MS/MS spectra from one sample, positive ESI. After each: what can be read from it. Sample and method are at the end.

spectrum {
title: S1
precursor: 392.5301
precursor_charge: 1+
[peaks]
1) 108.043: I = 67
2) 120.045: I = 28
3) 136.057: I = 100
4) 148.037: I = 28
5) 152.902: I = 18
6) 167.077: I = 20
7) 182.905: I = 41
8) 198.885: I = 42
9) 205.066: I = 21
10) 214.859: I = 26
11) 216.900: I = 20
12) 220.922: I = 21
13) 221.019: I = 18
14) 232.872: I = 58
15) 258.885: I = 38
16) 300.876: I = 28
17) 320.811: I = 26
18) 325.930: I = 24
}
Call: Reads as inorganic or metal-containing ion. Retention 5.2 min.

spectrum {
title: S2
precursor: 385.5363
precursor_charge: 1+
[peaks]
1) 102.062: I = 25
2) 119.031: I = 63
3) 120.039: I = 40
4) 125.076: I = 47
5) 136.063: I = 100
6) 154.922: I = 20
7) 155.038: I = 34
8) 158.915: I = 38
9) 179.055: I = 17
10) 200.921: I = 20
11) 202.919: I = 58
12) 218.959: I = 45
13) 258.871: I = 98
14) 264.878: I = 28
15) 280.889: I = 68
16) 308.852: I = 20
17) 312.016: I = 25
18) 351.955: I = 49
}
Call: Reads as inorganic or metal-containing ion. Retention 4.9 min.

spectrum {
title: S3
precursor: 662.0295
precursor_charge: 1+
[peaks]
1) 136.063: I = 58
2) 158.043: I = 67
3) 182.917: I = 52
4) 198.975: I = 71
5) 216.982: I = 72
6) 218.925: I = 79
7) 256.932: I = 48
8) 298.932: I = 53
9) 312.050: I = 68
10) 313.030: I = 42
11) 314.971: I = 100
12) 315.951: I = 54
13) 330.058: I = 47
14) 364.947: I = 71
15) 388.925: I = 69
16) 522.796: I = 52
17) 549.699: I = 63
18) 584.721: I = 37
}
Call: Reads as inorganic or metal-containing ion. Retention 3.8 min.

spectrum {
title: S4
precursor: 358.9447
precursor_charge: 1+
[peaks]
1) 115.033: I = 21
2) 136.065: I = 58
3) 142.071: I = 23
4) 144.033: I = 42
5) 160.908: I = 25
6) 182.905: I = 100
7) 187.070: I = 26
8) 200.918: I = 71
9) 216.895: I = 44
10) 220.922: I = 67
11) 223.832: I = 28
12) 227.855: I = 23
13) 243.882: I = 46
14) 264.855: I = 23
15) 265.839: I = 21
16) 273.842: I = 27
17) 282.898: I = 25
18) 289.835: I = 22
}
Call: Reads as inorganic or metal-containing ion. Retention 4.5 min.

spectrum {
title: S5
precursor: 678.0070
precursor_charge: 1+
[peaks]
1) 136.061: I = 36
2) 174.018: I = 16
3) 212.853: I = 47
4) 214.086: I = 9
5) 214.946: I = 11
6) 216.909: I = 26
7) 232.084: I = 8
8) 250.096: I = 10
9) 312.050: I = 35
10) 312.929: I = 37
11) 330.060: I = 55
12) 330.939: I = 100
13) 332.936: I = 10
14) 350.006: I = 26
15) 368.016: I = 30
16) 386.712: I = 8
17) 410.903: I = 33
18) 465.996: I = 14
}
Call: Ion formula probably C15H24KN5O17P3+. Retention 2.2 min.
Peak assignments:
m/z 232.084 C10H10N5O2+
m/z 136.061 C4H10NO4+

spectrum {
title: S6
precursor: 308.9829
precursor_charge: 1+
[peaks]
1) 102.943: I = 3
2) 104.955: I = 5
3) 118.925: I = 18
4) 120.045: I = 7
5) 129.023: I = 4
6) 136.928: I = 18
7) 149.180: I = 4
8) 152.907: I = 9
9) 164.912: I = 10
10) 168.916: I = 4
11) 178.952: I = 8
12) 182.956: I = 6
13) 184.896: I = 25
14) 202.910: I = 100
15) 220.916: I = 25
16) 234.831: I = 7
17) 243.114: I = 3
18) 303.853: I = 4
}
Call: Reads as inorganic or metal-containing ion. Retention 4.7 min.

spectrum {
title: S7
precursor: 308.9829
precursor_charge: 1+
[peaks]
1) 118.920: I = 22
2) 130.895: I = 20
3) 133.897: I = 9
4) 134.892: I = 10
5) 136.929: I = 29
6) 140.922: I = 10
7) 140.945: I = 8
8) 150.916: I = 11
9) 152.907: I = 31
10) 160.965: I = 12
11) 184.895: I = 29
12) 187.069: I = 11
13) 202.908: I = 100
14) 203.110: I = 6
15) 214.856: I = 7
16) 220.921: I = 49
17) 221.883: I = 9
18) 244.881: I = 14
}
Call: Reads as inorganic or metal-containing ion. Retention 4.2 min.

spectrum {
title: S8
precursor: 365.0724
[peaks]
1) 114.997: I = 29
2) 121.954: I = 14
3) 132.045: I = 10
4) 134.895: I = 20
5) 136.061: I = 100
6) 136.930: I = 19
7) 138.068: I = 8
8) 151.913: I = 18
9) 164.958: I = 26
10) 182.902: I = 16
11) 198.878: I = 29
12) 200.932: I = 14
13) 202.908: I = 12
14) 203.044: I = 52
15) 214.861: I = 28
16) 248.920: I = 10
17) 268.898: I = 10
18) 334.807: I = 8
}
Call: Reads as inorganic or metal-containing ion. Retention 2.4 min.

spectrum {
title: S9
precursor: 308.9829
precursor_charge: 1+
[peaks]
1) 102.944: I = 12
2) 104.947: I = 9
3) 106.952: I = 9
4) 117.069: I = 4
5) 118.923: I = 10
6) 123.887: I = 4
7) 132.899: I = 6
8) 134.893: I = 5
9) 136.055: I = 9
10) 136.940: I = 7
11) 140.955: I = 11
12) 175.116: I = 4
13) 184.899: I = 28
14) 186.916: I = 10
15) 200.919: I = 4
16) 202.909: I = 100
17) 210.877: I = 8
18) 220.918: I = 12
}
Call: Reads as inorganic or metal-containing ion. Retention 3.6 min.

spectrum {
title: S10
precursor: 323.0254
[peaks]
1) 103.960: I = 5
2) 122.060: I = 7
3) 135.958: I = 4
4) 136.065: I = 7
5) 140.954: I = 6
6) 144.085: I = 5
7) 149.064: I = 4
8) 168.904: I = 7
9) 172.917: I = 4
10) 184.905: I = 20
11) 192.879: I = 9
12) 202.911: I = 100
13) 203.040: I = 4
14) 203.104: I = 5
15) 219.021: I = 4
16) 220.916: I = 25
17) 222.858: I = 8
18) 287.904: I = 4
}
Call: Reads as inorganic or metal-containing ion. Retention 5.1 min.

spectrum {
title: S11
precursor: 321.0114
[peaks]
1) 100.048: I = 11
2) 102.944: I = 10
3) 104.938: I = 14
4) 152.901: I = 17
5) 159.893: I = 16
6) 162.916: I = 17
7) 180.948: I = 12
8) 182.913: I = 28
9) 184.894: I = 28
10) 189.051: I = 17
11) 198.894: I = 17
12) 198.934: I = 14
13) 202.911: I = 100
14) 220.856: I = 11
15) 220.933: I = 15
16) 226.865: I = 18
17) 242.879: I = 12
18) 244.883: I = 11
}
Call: Reads as inorganic or metal-containing ion. Retention 4.9 min.

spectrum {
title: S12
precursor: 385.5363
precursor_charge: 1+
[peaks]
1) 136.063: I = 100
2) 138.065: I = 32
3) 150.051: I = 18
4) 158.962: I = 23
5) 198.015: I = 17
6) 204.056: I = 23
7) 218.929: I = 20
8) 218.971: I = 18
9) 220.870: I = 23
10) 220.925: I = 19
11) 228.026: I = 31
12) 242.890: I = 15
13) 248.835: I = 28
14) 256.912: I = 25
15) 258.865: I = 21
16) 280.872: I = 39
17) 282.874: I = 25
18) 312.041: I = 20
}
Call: Reads as inorganic or metal-containing ion. Retention 4.1 min.

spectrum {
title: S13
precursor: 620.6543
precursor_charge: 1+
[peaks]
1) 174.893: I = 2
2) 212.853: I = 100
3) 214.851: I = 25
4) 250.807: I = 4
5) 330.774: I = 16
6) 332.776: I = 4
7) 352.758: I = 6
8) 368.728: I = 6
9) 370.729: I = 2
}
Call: Reads as inorganic or metal-containing ion. Retention 1.9 min.

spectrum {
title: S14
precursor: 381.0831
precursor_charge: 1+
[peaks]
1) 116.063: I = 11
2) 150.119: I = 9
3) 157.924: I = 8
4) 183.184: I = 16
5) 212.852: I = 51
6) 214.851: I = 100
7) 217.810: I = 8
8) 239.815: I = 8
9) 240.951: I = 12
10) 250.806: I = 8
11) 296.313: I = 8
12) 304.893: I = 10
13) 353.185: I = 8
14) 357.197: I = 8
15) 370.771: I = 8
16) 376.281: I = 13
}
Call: Reads as inorganic or metal-containing ion. Retention 1.8 min.

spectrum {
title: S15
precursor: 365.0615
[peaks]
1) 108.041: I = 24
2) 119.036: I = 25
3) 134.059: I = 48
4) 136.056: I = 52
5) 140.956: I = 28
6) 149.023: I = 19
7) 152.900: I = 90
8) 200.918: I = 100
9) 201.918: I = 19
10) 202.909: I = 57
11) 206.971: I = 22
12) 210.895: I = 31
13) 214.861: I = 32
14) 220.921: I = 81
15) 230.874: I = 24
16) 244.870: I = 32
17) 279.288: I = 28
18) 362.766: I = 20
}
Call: Reads as inorganic or metal-containing ion. Retention 2.5 min.

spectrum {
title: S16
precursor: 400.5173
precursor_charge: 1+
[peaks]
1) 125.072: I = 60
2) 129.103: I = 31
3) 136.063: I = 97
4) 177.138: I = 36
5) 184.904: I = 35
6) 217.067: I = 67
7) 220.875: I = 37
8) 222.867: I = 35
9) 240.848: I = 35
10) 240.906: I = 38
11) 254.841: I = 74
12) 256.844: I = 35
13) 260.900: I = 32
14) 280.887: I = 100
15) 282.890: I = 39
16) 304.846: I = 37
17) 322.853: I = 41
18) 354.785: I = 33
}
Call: Reads as inorganic or metal-containing ion. Retention 5.0 min.

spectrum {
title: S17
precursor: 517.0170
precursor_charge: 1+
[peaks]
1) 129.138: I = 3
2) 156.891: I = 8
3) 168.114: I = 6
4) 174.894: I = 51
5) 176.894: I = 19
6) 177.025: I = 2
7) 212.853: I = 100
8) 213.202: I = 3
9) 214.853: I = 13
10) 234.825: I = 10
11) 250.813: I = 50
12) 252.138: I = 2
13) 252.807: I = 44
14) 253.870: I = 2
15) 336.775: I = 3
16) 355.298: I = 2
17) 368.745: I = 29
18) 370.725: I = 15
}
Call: Reads as inorganic or metal-containing ion. Retention 2.0 min.

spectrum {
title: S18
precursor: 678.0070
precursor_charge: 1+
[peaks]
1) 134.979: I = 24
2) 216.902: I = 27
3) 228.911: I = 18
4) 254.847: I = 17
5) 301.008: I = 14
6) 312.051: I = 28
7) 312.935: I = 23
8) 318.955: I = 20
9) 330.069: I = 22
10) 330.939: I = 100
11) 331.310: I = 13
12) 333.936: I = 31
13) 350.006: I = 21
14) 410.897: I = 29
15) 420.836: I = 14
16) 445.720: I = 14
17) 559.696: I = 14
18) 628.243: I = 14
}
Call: Reads as inorganic or metal-containing ion. Retention 3.1 min.

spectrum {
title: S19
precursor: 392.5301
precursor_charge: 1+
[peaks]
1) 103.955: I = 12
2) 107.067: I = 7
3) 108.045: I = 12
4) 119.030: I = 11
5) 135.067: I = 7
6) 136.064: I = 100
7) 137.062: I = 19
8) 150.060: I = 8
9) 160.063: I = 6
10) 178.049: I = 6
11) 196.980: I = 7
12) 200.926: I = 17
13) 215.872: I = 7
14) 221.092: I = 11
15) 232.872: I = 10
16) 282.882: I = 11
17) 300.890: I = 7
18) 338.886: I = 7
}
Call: Low-mass fragments fit 135.067 C6H7N4+, 108.045 C6H6NO+. No confident formula. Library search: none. Retention 4.5 min.

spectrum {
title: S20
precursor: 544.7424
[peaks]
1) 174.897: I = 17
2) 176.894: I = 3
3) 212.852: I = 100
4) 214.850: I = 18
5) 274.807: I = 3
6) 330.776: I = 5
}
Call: Reads as inorganic or metal-containing ion. Retention 1.9 min.

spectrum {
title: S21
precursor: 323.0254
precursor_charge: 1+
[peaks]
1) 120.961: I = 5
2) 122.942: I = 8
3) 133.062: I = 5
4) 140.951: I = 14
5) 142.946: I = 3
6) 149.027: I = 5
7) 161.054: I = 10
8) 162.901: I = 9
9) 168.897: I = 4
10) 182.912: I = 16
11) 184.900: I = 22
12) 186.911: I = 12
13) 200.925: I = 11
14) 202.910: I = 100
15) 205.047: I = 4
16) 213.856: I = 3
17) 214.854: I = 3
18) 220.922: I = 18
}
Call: Reads as inorganic or metal-containing ion. Retention 3.5 min.

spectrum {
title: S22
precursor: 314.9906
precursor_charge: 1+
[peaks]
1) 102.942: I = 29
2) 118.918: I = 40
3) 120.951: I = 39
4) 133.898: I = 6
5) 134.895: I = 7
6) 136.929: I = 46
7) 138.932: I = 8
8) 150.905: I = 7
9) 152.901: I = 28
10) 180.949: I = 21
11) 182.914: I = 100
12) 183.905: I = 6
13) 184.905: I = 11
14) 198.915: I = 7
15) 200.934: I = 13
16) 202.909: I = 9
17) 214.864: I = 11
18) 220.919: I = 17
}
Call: Reads as inorganic or metal-containing ion. Retention 2.4 min.

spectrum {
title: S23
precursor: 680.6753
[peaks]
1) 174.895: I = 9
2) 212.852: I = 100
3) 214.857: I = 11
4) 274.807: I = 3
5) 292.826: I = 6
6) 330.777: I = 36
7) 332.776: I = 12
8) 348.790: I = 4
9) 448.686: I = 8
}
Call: Reads as inorganic or metal-containing ion. Retention 2.1 min.

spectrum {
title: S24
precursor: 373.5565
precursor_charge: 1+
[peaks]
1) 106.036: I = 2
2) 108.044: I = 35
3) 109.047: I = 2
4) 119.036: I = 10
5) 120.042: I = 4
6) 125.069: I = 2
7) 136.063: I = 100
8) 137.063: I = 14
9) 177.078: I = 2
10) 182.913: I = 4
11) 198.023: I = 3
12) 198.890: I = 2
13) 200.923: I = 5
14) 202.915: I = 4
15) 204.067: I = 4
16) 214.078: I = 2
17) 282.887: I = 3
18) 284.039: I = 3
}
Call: Low-mass fragments fit 136.063 C5H6N5+, 119.036 C5H3N4+, 108.044 C6H6NO+. No confident formula. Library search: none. Retention 3.0 min.

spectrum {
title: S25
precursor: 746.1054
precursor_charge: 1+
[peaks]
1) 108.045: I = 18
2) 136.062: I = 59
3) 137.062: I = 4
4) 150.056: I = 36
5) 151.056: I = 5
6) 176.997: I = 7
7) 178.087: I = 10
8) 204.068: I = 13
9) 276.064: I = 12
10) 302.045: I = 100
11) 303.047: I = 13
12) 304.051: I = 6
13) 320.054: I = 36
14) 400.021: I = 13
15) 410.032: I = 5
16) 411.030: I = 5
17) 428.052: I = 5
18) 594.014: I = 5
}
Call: Low-mass fragments fit 136.062 C5H6N5+, 108.045 C6H6NO+. No confident formula. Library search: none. Retention 3.6 min.

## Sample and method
Listed for the study as a whole: Human, Rat, Mouse, Monkey
MS platform: 6530 QTOF/MS
Time: 4 h
Material: liver microsomes
Dataset: sildenafil citrate in vitro metabolism data at human, rat, mouse, monkey, dog microsome
